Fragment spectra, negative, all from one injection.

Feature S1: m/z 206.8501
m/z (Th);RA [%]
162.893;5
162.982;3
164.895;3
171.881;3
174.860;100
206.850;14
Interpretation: Likely inorganic or metal-containing ion. (p = 0.80). tR 1756 s. Collision energy 21.5.

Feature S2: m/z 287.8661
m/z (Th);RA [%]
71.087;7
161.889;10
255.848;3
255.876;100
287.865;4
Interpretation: Likely inorganic or metal-containing ion. (p = 0.80). tR 1756 s. Collision energy 21.5.

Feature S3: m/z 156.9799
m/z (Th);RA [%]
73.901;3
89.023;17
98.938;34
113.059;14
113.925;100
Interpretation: Likely inorganic or metal-containing ion. (p = 0.80). tR 1757 s. Collision energy 21.5.

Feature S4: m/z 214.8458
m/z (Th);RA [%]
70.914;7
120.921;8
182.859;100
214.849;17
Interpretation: Likely inorganic or metal-containing ion. This scan alone may not settle the call. (p = 0.78) The spectrum may be mixed. tR 1757 s. Collision energy 21.5.

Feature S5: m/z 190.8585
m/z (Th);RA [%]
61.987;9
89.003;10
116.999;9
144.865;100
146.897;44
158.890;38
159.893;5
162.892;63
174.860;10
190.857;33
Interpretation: Likely inorganic or metal-containing ion. (p = 0.80) The spectrum may be mixed. tR 1757 s. Collision energy 21.5.

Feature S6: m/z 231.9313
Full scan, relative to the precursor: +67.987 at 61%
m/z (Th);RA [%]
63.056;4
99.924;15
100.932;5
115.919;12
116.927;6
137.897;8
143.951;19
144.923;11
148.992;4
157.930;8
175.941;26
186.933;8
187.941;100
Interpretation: Likely inorganic or metal-containing ion. (p = 0.80). tR 1758 s. Collision energy 21.5.

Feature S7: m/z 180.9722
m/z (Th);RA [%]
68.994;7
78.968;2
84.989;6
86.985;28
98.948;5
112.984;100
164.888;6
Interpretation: Likely inorganic or metal-containing ion. (p = 0.80) The spectrum may be mixed. tR 1758 s. Collision energy 21.5.

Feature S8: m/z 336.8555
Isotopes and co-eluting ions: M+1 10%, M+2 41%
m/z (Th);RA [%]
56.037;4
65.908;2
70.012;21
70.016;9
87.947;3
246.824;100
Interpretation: Likely inorganic or metal-containing ion. This scan alone may not settle the call. (p = 0.78). tR 1758 s. Collision energy 21.5.

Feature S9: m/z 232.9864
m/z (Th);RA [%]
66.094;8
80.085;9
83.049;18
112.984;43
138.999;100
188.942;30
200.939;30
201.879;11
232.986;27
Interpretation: Likely inorganic or metal-containing ion. This scan alone may not settle the call. (p = 0.78) The spectrum may be mixed. tR 1758 s. Collision energy 21.5.

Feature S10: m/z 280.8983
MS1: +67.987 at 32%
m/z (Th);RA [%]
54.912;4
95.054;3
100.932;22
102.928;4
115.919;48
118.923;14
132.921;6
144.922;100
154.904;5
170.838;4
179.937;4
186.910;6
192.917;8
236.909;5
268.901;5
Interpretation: Likely inorganic or metal-containing ion. (p = 0.80). tR 1759 s. Collision energy 21.5.

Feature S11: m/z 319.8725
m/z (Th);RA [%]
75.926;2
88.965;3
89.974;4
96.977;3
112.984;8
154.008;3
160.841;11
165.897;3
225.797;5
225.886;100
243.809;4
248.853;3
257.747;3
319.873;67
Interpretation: Likely inorganic or metal-containing ion. (p = 0.80). tR 1759 s. Collision energy 21.5.

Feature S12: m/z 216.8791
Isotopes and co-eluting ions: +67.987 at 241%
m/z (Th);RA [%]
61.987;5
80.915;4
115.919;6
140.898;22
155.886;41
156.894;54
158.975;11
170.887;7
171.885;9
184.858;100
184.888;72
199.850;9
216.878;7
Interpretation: Likely inorganic or metal-containing ion. (p = 0.80). tR 1759 s. Collision energy 21.5.

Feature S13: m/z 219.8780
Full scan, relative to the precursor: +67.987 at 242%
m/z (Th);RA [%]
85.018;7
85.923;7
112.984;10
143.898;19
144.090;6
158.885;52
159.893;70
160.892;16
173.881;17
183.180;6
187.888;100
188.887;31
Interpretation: Likely inorganic or metal-containing ion. (p = 0.80). tR 1759 s. Collision energy 21.5.

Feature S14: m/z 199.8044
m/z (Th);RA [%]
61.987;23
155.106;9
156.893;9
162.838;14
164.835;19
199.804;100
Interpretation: Likely inorganic or metal-containing ion. (p = 0.80). tR 1759 s. Collision energy 21.5.

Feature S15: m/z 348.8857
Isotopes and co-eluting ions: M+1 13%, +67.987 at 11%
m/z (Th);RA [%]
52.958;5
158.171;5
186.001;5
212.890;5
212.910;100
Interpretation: Likely inorganic or metal-containing ion. (p = 0.65). tR 1760 s. Collision energy 21.5.

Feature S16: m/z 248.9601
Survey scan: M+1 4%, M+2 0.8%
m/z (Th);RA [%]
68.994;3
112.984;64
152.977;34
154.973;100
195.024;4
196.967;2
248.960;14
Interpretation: Likely inorganic or metal-containing ion. (p = 0.80). tR 1760 s. Collision energy 21.5.

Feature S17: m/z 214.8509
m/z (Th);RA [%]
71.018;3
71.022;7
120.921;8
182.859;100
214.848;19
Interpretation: Likely inorganic or metal-containing ion. This scan alone may not settle the call. (p = 0.78) The spectrum may be mixed. tR 1760 s. Collision energy 21.5.

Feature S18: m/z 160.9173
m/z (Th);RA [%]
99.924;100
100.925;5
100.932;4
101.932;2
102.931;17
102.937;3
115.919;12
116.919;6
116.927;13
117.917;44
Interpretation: Likely inorganic or metal-containing ion. (p = 0.80) The spectrum may be mixed. tR 1760 s. Collision energy 21.5.

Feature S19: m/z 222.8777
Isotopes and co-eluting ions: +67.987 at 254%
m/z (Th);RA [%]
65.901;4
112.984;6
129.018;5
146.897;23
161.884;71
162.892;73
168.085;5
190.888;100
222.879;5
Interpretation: Likely inorganic or metal-containing ion. (p = 0.80). tR 1760 s. Collision energy 21.5.

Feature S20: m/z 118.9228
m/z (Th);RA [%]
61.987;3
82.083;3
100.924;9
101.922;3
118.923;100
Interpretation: Likely inorganic or metal-containing ion. (p = 0.65). tR 1760 s. Collision energy 21.5.

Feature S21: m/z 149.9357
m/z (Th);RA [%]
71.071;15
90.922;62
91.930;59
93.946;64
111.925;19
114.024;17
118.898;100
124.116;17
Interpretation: Likely inorganic or metal-containing ion. (p = 0.80). tR 1760 s. Collision energy 21.5.

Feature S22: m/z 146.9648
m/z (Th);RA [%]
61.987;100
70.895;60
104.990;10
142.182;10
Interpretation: Likely inorganic or metal-containing ion. (p = 0.65). tR 1761 s. Collision energy 21.5.

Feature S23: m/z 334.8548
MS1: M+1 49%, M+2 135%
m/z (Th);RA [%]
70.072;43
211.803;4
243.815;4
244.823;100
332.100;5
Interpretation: Likely inorganic or metal-containing ion. (p = 0.80). tR 1761 s. Collision energy 21.5.

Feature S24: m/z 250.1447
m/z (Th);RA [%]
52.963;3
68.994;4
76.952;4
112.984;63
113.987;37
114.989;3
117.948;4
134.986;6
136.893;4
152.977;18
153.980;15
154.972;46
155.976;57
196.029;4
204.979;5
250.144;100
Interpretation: Likely inorganic or metal-containing ion. (p = 0.80) The spectrum may be mixed. tR 1761 s. Collision energy 21.5.

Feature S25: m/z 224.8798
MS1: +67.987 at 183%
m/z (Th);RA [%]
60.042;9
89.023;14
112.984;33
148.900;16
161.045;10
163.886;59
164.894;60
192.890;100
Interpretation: Likely inorganic or metal-containing ion. (p = 0.80). tR 1762 s. Collision energy 21.5.

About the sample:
Source: Solanum lycopersicum
MS platform: Thermo Q Exactive Plus Orbitrap
Preparation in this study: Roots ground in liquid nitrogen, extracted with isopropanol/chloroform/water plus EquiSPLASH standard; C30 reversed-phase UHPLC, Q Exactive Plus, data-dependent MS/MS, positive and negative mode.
This injection: extract: isopropanol/chloroform/methanol lipid extraction; treatment: hypoxia (48 h waterlogging); material: roots; strain: Moneymaker; method: C30 reversed phase, negative mode
Title: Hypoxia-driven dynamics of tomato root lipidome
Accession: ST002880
